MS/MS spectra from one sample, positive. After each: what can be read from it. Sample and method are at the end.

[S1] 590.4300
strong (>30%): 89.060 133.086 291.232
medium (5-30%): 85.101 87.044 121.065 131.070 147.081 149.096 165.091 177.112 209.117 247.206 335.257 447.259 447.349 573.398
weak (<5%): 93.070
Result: [M+NH4]+ of C31H56O9; a weak lead is CCCCCCCCCc1ccc(OCCOCCOCCOCCOCCOCCOCCOCCO)cc1 or something close to it. Class: Phenol ethers. (p = 0.52). Eluted at 641 s.
Peak assignments: m/z 573.398 C31H57O9+ (NH3 lost); m/z 447.349 C28H47O4+; m/z 447.259 C22H39O9+; m/z 291.232 C19H31O2+; m/z 247.206 C17H27O+; m/z 209.117 C12H17O3+; m/z 165.091 C10H13O2+; m/z 149.096 C10H13O+; m/z 147.081 C10H11O+; m/z 131.070 C6H11O3+; m/z 121.065 C8H9O+; m/z 93.070 C7H9+; m/z 87.044 C4H7O2+; m/z 85.101 C6H13+
Candidates for C31H56O9 [M+NH4]+, with the chance of each: CCCCCCCCCc1ccc(OCCOCCOCCOCCOCCOCCOCCOCCO)cc1, p=30%; CCCCCCC(C)(C)c1ccc(OCCOCCOCCOCCOCCOCCOCCOCCO)cc1, p=20%; other, p=50%

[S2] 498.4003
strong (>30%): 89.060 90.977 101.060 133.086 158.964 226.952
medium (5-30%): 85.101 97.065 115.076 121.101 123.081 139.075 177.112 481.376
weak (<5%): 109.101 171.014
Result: [M+NH4]+ of C25H52O8; a weak lead is CCCCCCCCCCCOCCOCCOCCOCCOCCOCCOCCO or something close to it. (p = 0.65). Eluted at 639 s.
Peak assignments: m/z 481.376 C25H53O8+ (NH3 lost); m/z 177.112 C8H17O4+; m/z 171.014 C3H7O8+; m/z 139.075 C8H11O2+; m/z 133.086 C6H13O3+; m/z 123.081 C8H11O+; m/z 121.101 C9H13+; m/z 115.076 C6H11O2+; m/z 109.101 C8H13+; m/z 101.060 C5H9O2+; m/z 97.065 C6H9O+; m/z 89.060 C4H9O2+; m/z 85.101 C6H13+
Candidates for C25H52O8 [M+NH4]+, with the chance of each: CCCCCCCCCCCOCCOCCOCCOCCOCCOCCOCCO, p=65%; other, p=35%

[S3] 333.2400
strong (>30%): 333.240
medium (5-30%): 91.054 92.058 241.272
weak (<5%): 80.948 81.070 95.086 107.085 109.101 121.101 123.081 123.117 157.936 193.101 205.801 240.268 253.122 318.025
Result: Tentatively the lipid FA 19:2;O (C19H34O3, [M+Na]+). Eluted at 644 s.

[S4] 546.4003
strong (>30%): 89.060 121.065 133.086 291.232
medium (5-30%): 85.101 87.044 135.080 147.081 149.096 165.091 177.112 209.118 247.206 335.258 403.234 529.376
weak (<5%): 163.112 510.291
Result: [M+NH4]+ of C29H52O8; a weak lead is CCCCCCCCCc1ccc(OCCOCCOCCOCCOCCOCCOCCO)cc1 or something close to it. (p = 0.52). Eluted at 643 s.
Peak assignments: m/z 529.376 C29H53O8+ (NH3 lost); m/z 403.234 C20H35O8+; m/z 291.232 C19H31O2+; m/z 247.206 C17H27O+; m/z 209.118 C12H17O3+; m/z 165.091 C10H13O2+; m/z 149.096 C10H13O+; m/z 147.081 C10H11O+; m/z 135.080 C9H11O+; m/z 121.065 C8H9O+; m/z 87.044 C4H7O2+; m/z 85.101 C6H13+
Candidates for C29H52O8 [M+NH4]+, with the chance of each: CCCCCCCCCc1ccc(OCCOCCOCCOCCOCCOCCOCCO)cc1, p=22%; CCCCCCC(C)(C)c1ccc(OCCOCCOCCOCCOCCOCCOCCO)cc1, p=18%; other, p=60%

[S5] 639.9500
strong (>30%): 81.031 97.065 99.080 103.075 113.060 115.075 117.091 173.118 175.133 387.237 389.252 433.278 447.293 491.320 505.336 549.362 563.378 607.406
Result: Fragments with one fitting formula: 173.118 C9H17O3+, 117.091 C6H13O2+, 115.075 C6H11O2+, 113.060 C6H9O2+, 103.075 C5H11O2+, 99.080 C6H11O+, 97.065 C6H9O+. Eluted at 641 s.

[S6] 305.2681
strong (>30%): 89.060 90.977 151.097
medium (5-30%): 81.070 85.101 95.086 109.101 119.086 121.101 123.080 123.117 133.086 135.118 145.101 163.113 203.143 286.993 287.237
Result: [M+H]+ of C17H36O4; a weak lead is 2-[2-(2-undecoxyethoxy)ethoxy]ethanol, CCCCCCCCCCCOCCOCCOCCO or something close to it. (p = 0.57). Eluted at 642 s.
Peak assignments: m/z 151.097 C6H15O4+; m/z 135.118 C10H15+; m/z 123.117 C9H15+; m/z 123.080 C8H11O+; m/z 121.101 C9H13+; m/z 119.086 C9H11+; m/z 109.101 C8H13+; m/z 95.086 C7H11+; m/z 85.101 C6H13+; m/z 81.070 C6H9+
Candidates for C17H36O4 [M+H]+, with the chance of each: 2-[2-(2-undecoxyethoxy)ethoxy]ethanol, CCCCCCCCCCCOCCOCCOCCO, p=57%; 2-[2-[2-(8-methyldecoxy)ethoxy]ethoxy]ethanol, CCC(C)CCCCCCCOCCOCCOCCO, p=4%; 2-[2-[2-(2-methyldecoxy)ethoxy]ethoxy]ethanol, CCCCCCCCC(C)COCCOCCOCCO, p=3%; other, p=36%

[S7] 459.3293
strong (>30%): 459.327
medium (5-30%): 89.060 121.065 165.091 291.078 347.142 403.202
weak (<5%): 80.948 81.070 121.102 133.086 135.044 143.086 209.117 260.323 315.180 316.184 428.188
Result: The ion is C23H48NaO7+. Another ion of the same compound would help confirm this. Eluted at 641 s.

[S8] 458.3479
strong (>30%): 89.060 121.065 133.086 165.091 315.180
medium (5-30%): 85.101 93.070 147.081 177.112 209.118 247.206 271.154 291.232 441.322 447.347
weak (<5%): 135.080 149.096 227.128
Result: [M+NH4]+ of C25H44O6; a weak lead is CCCCCCCCCc1ccc(OCCOCCOCCOCCOCCO)cc1 or something close to it. Class: Benzene and substituted derivatives. (p = 0.51). Eluted at 643 s.
Peak assignments: m/z 441.322 C25H45O6+ (NH3 lost); m/z 315.180 C16H27O6+; m/z 271.154 C14H23O5+; m/z 247.206 C17H27O+; m/z 209.118 C12H17O3+; m/z 165.091 C10H13O2+; m/z 149.096 C10H13O+; m/z 147.081 C10H11O+; m/z 121.065 C8H9O+; m/z 93.070 C7H9+; m/z 85.101 C6H13+
Candidates for C25H44O6 [M+NH4]+, with the chance of each: CCCCCCC(C)(C)c1ccc(OCCOCCOCCOCCOCCO)cc1, p=28%; CCCCCCCCCc1ccc(OCCOCCOCCOCCOCCO)cc1, p=14%; other, p=58%

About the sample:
Sample origin: Pseudo-nitzschia delicatissima
Instrument: Q-Exactive
Sample metadata: material: culture dissolved organic matter; extract: filtered (DOM)
Data set: Pseudonitzschia Metabolomes
Accession: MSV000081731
